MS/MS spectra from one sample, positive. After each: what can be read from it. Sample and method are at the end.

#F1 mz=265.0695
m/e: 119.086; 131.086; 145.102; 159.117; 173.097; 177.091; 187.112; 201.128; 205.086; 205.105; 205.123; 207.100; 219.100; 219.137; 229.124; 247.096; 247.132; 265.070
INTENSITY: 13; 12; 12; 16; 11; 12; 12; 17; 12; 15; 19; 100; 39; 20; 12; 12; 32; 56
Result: Composition C12H10N4NaO2+; not identified further. Another ion of the same compound would help confirm this. Retention time: 5.2 min.

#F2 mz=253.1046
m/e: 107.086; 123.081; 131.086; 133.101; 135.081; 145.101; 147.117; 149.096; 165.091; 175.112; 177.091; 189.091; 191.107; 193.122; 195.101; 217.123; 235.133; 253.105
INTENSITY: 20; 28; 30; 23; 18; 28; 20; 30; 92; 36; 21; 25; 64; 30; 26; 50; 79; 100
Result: Tentative composition C11H18NaO5+. The call may need more than this one scan. Confidence 0.68. Retention time: 5.3 min.
Annotated peaks: 107.086 C8H11+; 123.081 C8H11O+; 131.086 C10H11+; 133.101 C10H13+; 135.081 C9H11O+; 149.096 C10H13O+; 165.091 C10H13O2+; 177.091 C11H13O2+; 195.101 C11H15O3+; 253.105 precursor

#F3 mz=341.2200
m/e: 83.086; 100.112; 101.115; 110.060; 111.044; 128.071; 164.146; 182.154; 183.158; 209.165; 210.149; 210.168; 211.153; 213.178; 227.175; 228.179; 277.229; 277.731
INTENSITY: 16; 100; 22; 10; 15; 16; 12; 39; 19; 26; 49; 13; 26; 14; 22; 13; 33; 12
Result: By mass alone: 128.071 C6H10NO2+, 111.044 C6H7O2+, 110.060 C6H8NO+, 100.112 C6H14N+, 83.086 C6H11+. No formula scored well. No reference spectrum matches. Retention time: 5.3 min.

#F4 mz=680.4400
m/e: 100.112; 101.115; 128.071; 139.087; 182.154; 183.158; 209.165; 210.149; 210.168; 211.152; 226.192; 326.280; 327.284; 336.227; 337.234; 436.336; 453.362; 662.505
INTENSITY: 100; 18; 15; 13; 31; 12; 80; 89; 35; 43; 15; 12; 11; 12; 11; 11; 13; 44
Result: By mass alone: 139.087 C7H11N2O+, 128.071 C6H10NO2+, 100.112 C6H14N+. No formula scored well. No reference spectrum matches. Retention time: 5.4 min.

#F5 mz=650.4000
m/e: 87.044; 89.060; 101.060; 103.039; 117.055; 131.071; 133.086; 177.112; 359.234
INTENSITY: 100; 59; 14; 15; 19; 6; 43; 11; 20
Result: By mass alone: 133.086 C6H13O3+, 131.071 C6H11O3+, 117.055 C5H9O3+, 103.039 C4H7O3+, 101.060 C5H9O2+, 89.060 C4H9O2+, 87.044 C4H7O2+. Formula candidates: C34H56N3O9+ 0.20. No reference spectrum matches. Retention time: 5.4 min.

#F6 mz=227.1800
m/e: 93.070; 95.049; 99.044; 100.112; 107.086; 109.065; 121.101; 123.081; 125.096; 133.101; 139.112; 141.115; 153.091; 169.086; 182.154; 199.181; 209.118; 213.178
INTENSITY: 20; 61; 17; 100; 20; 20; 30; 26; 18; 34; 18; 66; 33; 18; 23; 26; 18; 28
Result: By mass alone: 133.101 C10H13+, 121.101 C9H13+, 107.086 C8H11+, 93.070 C7H9+. No formula scored well. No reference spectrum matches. Retention time: 5.4 min.

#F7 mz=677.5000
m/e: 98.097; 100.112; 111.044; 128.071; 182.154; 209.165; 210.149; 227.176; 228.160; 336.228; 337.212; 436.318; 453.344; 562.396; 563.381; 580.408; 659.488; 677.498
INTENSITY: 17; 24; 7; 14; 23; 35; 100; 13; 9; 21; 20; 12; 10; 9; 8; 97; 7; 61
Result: By mass alone: 128.071 C6H10NO2+, 111.044 C6H7O2+, 100.112 C6H14N+, 98.097 C6H12N+. No formula scored well. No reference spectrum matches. Retention time: 5.4 min.

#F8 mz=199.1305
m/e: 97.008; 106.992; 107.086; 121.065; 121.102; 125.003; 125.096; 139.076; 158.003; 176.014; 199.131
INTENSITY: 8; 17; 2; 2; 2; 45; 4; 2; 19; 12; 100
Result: Tentative composition C9H20NaO3+. Another ion of the same compound would help confirm this. Retention time: 5.5 min.

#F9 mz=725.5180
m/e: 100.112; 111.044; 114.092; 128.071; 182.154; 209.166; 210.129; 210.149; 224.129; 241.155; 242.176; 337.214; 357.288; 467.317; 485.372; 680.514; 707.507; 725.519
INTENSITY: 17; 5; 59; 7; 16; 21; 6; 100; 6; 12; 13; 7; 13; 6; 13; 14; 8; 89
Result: By mass alone: 128.071 C6H10NO2+, 114.092 C6H12NO+, 111.044 C6H7O2+, 100.112 C6H14N+. No formula scored well. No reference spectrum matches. Retention time: 5.7 min.

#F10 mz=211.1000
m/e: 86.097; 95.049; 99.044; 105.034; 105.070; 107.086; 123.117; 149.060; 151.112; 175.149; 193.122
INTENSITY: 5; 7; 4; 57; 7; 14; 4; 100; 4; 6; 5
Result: By mass alone: 107.086 C8H11+, 105.070 C8H9+. No formula scored well. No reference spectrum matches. Retention time: 5.7 min.

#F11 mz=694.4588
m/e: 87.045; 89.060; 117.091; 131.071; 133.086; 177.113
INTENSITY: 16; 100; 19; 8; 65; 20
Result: Ion C31H68NO15+, likely [M+NH4]+ of C31H64O15; structure open. Confidence 0.84. Retention time: 5.8 min.
Annotated peaks: 87.045 C4H7O2+; 89.060 C4H9O2+; 117.091 C6H13O2+; 131.071 C6H11O3+; 133.086 C6H13O3+; 177.113 C8H17O4+

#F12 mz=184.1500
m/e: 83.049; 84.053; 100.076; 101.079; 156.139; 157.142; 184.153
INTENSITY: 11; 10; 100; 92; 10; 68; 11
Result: No formula scored well. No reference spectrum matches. Retention time: 5.8 min.

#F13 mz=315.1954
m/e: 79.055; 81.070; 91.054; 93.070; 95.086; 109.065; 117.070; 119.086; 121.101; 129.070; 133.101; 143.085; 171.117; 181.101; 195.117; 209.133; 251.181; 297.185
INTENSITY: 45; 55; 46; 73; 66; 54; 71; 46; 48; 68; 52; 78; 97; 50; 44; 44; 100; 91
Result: Composition C20H27O3+; not identified further. Confidence 1.00. Retention time: 6.0 min.
Annotated peaks: 79.055 C6H7+; 81.070 C6H9+; 91.054 C7H7+; 93.070 C7H9+; 95.086 C7H11+; 109.065 C7H9O+; 117.070 C9H9+; 119.086 C9H11+; 121.101 C9H13+; 129.070 C10H9+; 133.101 C10H13+; 143.085 C11H11+; 171.117 C13H15+; 181.101 C14H13+; 195.117 C15H15+; 209.133 C16H17+; 297.185 C20H25O2+

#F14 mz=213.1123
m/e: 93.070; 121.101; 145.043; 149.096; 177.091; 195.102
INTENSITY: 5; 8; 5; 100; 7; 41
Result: Ion C11H17O4+, likely [M+H]+ of C11H16O4; structure open. A better scan would help confirm this. Confidence 0.86. Retention time: 6.1 min.
Candidates for C11H16O4 [M+H]+, with the chance of each: Dehydro-piliformic-acid, C=CCCCC=C(C(=O)O)C(C)C(=O)O, p=0.15; 3,4-Methyleneazelaic acid, C=C(CCCCC(=O)O)C(=C)CC(=O)O, p=0.03; none of these, p=0.82
Annotated peaks: 93.070 C7H9+; 121.101 C9H13+; 149.096 C10H13O+; 177.091 C11H13O2+; 195.102 C11H15O3+

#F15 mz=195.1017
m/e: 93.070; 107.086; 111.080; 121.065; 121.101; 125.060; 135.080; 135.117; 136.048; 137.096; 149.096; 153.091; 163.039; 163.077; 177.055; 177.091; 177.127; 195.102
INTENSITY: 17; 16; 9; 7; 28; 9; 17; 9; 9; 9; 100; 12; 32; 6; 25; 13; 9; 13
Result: Ion C11H15O3+, likely [M+H]+ of C11H14O3; structure open. Confidence 0.90. Retention time: 6.1 min.
Annotated peaks: 93.070 C7H9+; 107.086 C8H11+; 111.080 C7H11O+; 121.065 C8H9O+; 121.101 C9H13+; 125.060 C7H9O2+; 135.080 C9H11O+; 137.096 C9H13O+; 149.096 C10H13O+; 153.091 C9H13O2+; 177.091 C11H13O2+; 195.102 precursor

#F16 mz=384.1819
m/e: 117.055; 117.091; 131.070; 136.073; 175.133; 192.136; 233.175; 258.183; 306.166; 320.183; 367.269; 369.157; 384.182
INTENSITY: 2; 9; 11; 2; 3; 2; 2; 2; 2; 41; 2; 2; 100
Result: Ion C17H31NNaO5S+, likely [M+Na]+ of C17H31NO5S; structure open. Confidence 0.87. Retention time: 6.2 min.
Annotated peaks: 117.055 C5H9O3+; 117.091 C6H13O2+; 131.070 C6H11O3+; 136.073 C6H11NNaO+; 175.133 C9H19O3+; 192.136 C10H19NNaO+; 233.175 C12H25O4+; 258.183 C15H25NNaO+; 320.183 C16H27NNaO4+; 384.182 precursor

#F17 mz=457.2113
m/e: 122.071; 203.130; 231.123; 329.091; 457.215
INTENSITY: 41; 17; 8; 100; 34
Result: By mass alone: 122.071 C6H8N3+. Formula candidates: C20H33N4O6S+ 0.10. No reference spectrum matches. Retention time: 6.2 min.

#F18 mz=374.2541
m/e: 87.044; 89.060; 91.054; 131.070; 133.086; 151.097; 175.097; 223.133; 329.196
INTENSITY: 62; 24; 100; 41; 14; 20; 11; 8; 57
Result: Ion C19H36NO6+, likely [M+NH4]+ of C19H32O6; structure open. Confidence 0.81. Retention time: 6.3 min.
Candidates for C19H32O6 [M+NH4]+, with the chance of each: OCCOCCOCCOCCOCCOCCCc1ccccc1 (in silico), p=0.10; none of these, p=0.90
Annotated peaks: 87.044 C4H7O2+; 89.060 C4H9O2+; 91.054 C7H7+; 131.070 C6H11O3+; 133.086 C6H13O3+; 151.097 C6H15O4+; 175.097 C8H15O4+; 329.196 C17H29O6+

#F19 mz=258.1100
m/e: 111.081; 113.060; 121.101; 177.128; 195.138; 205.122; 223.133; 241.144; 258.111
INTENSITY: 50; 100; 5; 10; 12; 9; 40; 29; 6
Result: Tentative composition C13H17NNaO3+. Another ion of the same compound would help confirm this. Confidence 0.62. Retention time: 6.4 min.
Annotated peaks: 111.081 C7H11O+; 113.060 C6H9O2+; 121.101 C9H13+; 177.128 C12H17O+; 205.122 C13H17O2+; 258.111 precursor

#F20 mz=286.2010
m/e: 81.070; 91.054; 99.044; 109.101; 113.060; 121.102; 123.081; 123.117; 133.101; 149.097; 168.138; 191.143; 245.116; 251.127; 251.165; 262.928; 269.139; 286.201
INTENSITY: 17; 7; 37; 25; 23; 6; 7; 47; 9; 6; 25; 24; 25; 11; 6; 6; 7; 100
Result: Tentative composition C15H28NO4+. Confidence 0.81. Retention time: 6.4 min.
Annotated peaks: 81.070 C6H9+; 91.054 C7H7+; 99.044 C5H7O2+; 109.101 C8H13+; 113.060 C6H9O2+; 123.081 C8H11O+; 123.117 C9H15+; 133.101 C10H13+; 149.097 C10H13O+; 168.138 C10H18NO+; 191.143 C13H19O+; 251.165 C15H23O3+; 286.201 precursor

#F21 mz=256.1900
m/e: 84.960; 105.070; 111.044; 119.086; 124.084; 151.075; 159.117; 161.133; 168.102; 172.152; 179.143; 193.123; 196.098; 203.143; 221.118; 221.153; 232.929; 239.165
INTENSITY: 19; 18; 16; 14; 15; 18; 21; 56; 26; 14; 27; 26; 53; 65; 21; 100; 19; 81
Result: Tentative composition C14H26NO3+. Confidence 0.58. Retention time: 6.4 min.
Annotated peaks: 105.070 C8H9+; 111.044 C6H7O2+; 119.086 C9H11+; 159.117 C12H15+; 161.133 C12H17+; 168.102 C9H14NO2+; 179.143 C12H19O+; 193.123 C12H17O2+; 203.143 C14H19O+; 239.165 C14H23O3+

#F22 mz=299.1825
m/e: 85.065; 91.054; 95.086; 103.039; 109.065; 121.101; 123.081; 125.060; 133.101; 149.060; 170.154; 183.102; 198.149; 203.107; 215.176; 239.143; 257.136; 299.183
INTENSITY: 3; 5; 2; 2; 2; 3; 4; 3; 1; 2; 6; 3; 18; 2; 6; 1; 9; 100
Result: Tentative composition C14H28NaO5+. Another ion of the same compound would help confirm this. Retention time: 6.4 min.

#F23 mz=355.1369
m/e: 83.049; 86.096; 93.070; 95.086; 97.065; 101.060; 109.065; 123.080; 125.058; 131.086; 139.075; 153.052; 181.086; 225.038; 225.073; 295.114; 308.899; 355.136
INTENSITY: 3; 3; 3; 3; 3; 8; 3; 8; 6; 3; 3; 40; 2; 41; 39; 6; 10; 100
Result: Ion C15H24NaO8+, likely [M+Na]+ of C15H24O8; structure open. Confidence 0.84. Retention time: 6.4 min.
Annotated peaks: 83.049 C5H7O+; 93.070 C7H9+; 95.086 C7H11+; 97.065 C6H9O+; 101.060 C5H9O2+; 109.065 C7H9O+; 123.080 C8H11O+; 125.058 C5H10NaO2+; 131.086 C10H11+; 139.075 C8H11O2+; 153.052 C6H10NaO3+; 181.086 C10H13O3+; 225.038 C8H10NaO6+; 225.073 C9H14NaO5+; 355.136 precursor

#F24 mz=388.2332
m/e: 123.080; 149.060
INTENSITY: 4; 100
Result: Formula candidates: C19H34NO7+ 0.86. If C19H34NO7+: peaks explained: 149.060 C9H9O2+, 123.080 C8H11O+. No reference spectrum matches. Retention time: 6.5 min.

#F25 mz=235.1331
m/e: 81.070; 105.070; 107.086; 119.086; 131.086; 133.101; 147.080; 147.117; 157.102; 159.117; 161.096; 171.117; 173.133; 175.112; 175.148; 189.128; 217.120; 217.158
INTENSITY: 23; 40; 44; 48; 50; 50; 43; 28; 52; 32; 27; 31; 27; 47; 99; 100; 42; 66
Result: Neutral losses: CH2O2 to 189.128, C2H4O2 to 175.112, CH2O2 + H2O to 171.117. By mass alone: 173.133 C13H17+, 171.117 C13H15+, 159.117 C12H15+, 157.102 C12H13+, 147.117 C11H15+, 133.101 C10H13+, 131.086 C10H11+, 119.086 C9H11+, 107.086 C8H11+, 105.070 C8H9+, 81.070 C6H9+. No formula scored well. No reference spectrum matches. Retention time: 6.5 min.

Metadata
Source: Pseudo-nitzschia multiseries
Acquired on: Q-Exactive
Preparation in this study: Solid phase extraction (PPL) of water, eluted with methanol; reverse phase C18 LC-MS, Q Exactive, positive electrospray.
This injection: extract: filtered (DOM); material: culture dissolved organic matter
Project: Pseudonitzschia Metabolomes
Keywords: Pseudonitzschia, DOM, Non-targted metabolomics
